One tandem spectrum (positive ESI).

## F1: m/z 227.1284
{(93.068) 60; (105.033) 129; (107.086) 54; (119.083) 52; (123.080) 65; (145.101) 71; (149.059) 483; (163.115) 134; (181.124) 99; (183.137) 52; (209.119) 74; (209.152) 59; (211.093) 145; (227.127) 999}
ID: Ion formula probably C12H19O4+. (p = 0.84). tR 3.5 min.
Ranked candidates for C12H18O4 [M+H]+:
  14% Senkyunolide N, CCCCC1OC(=O)C2=C1CCC(O)C2O
  3% 3-(1-hydroxyoctylidene)oxolane-2,4-dione, CCCCCCCC(O)=C1C(=O)COC1=O
  3% CC12CCCC(=O)C1(O)CC(C(=O)O)CC2
  80% other
Assigned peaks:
  227.127 precursor
  183.137 C11H19O2+
  149.059 C9H9O2+
  145.101 C11H13+
  123.080 C8H11O+
  107.086 C8H11+
  105.033 C7H5O+

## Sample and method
Organism or sample type: Homo sapiens
MS platform: maXis
Sample: material: feces
Project: Danone fermentation study
Tags: fecal, fermentation, fermented foods
MassIVE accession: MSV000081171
